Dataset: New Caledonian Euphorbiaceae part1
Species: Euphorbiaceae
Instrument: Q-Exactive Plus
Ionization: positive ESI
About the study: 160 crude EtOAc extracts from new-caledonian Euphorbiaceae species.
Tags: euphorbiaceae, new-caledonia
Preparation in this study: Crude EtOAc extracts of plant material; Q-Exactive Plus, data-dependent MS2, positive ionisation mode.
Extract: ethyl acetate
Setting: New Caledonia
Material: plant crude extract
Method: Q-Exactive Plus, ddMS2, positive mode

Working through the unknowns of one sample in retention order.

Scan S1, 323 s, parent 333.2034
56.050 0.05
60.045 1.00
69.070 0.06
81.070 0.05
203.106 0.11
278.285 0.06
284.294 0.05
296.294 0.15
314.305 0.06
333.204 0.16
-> Fragments with one fitting formula: 81.070 C6H9+, 69.070 C5H9+, 60.045 C2H6NO+, 56.050 C3H6N+.

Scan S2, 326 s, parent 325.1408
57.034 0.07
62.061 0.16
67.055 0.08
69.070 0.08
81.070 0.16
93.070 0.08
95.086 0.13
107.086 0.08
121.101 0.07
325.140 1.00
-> Fragments with one fitting formula: 121.101 C9H13+, 107.086 C8H11+, 95.086 C7H11+, 93.070 C7H9+, 81.070 C6H9+, 69.070 C5H9+, 67.055 C5H7+, 62.061 C2H8NO+, 57.034 C3H5O+.

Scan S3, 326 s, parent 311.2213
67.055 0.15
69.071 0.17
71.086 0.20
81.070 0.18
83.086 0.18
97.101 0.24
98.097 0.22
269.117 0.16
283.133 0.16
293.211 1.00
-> Fragments with one fitting formula: 98.097 C6H12N+, 97.101 C7H13+, 83.086 C6H11+, 81.070 C6H9+, 71.086 C5H11+, 69.071 C5H9+, 67.055 C5H7+.

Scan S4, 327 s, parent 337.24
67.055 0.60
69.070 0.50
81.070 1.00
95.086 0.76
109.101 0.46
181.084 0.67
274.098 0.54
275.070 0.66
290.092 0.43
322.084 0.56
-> Fragments with one fitting formula: 109.101 C8H13+, 95.086 C7H11+, 81.070 C6H9+, 69.070 C5H9+, 67.055 C5H7+.

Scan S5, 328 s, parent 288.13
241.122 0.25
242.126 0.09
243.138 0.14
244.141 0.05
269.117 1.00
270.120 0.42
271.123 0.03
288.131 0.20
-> Best ion formula, uncertain: C17H19O4+. The selected precursor is its M+1 isotope peak.

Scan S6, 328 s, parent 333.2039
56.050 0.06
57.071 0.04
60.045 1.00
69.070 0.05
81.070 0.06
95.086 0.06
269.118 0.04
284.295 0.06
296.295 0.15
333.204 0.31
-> Fragments with one fitting formula: 95.086 C7H11+, 81.070 C6H9+, 69.070 C5H9+, 60.045 C2H6NO+, 56.050 C3H6N+.

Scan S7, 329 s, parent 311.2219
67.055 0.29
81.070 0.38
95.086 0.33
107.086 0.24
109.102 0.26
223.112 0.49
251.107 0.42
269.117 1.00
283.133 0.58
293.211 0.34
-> Fragments with one fitting formula: 109.102 C8H13+, 107.086 C8H11+, 95.086 C7H11+, 81.070 C6H9+, 67.055 C5H7+.

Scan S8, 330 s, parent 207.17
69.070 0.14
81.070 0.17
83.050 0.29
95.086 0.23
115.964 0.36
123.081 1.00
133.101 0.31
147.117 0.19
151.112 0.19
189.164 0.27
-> No confident match or formula.

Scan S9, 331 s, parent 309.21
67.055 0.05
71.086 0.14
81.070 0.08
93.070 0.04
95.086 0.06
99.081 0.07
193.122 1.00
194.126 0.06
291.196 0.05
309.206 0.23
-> Fragments with one fitting formula: 99.081 C6H11O+, 95.086 C7H11+, 81.070 C6H9+, 71.086 C5H11+.

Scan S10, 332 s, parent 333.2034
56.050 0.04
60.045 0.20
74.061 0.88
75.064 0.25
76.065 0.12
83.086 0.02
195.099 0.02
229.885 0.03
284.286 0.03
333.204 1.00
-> Fragments with one fitting formula: 74.061 C3H8NO+, 60.045 C2H6NO+.

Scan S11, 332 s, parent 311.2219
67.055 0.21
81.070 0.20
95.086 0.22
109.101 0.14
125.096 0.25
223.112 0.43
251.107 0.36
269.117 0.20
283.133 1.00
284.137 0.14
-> Fragments with one fitting formula: 109.101 C8H13+, 95.086 C7H11+, 81.070 C6H9+, 67.055 C5H7+.

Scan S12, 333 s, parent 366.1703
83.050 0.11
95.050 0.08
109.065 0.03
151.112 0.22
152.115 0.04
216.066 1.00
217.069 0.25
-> Fragments with one fitting formula: 95.050 C6H7O+, 83.050 C5H7O+.

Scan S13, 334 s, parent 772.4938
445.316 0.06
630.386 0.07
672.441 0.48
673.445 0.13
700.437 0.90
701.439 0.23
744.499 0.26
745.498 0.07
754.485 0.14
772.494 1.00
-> Unassigned.

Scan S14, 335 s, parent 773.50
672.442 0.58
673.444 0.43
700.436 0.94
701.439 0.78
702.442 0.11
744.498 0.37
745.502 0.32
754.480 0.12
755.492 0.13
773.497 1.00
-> Tentatively Comptonellin A, C=CC(C)CC1NC(=O)C(CC(C)C)N(C)C(=O)C(C)N(C)C(=O)C(C(C)CC)NC(=O)C(C(O)C(C)C)NC(=O)C(C)N(C)C(=O)C(C)N(C)C1=O or a related isomer (C38H67N7O8, [M+Na]+). The selected precursor is its M+1 isotope peak.

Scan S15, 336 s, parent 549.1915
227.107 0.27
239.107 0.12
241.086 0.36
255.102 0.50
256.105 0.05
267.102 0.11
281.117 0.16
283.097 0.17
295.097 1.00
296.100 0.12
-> No confident match or formula.

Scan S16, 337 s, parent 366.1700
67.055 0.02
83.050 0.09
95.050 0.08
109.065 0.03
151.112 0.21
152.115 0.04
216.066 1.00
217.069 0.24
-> Fragments with one fitting formula: 95.050 C6H7O+, 83.050 C5H7O+.

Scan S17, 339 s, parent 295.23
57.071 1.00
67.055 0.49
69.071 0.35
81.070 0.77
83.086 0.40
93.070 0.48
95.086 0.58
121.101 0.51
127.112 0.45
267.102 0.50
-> Fragments with one fitting formula: 95.086 C7H11+, 93.070 C7H9+, 83.086 C6H11+, 81.070 C6H9+, 69.071 C5H9+, 67.055 C5H7+, 57.071 C4H9+.

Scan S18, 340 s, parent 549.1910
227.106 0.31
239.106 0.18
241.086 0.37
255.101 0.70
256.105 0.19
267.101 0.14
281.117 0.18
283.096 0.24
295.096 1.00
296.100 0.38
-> No annotation.

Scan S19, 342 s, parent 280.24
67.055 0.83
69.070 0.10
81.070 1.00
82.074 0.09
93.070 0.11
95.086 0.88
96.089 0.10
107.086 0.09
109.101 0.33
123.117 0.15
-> Fragments with one fitting formula: 123.117 C9H15+, 109.101 C8H13+, 107.086 C8H11+, 95.086 C7H11+, 93.070 C7H9+, 81.070 C6H9+, 69.070 C5H9+, 67.055 C5H7+.

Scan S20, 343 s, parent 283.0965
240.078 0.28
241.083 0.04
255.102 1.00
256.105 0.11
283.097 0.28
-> Not annotated.

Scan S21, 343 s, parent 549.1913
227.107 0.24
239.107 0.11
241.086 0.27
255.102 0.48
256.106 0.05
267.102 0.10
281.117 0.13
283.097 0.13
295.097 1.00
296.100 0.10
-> No confident match or formula.

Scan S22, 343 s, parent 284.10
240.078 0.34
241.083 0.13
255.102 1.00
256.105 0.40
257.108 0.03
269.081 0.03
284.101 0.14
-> Ion C17H15O4+, likely [M+H]+ of C17H14O4; structure open. The selected precursor is its M+1 isotope peak.

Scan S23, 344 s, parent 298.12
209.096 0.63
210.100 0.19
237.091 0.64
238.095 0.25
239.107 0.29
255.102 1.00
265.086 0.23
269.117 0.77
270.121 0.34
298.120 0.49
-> Reads as metal adduct ion.

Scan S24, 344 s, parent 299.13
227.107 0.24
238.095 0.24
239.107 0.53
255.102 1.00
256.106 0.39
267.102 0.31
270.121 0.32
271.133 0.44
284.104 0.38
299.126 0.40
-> Unassigned.

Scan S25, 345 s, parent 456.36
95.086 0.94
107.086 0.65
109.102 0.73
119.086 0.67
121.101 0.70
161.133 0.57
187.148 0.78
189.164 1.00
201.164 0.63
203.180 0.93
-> Fragments with one fitting formula: 161.133 C12H17+, 121.101 C9H13+, 119.086 C9H11+, 109.102 C8H13+, 107.086 C8H11+, 95.086 C7H11+.

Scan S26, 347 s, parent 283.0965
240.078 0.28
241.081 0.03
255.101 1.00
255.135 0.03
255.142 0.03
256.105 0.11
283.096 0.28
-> No confident match or formula.

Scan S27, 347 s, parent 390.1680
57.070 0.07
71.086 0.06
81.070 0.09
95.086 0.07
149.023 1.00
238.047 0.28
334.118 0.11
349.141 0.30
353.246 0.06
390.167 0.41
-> Fragments with one fitting formula: 95.086 C7H11+, 81.070 C6H9+, 71.086 C5H11+, 57.070 C4H9+.

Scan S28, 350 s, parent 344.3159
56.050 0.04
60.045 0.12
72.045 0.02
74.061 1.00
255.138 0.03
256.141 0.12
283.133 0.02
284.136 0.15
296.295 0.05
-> Fragments with one fitting formula: 74.061 C3H8NO+, 60.045 C2H6NO+.

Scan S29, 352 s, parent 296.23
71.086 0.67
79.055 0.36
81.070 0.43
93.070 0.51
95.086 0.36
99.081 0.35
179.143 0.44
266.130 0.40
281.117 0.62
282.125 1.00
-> The ion is C18H31O3+. The selected precursor is its M+1 isotope peak.

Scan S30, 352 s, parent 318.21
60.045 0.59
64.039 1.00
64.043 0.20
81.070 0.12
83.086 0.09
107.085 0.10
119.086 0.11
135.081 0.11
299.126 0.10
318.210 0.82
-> Fragments with one fitting formula: 107.085 C8H11+, 83.086 C6H11+, 81.070 C6H9+, 60.045 C2H6NO+.
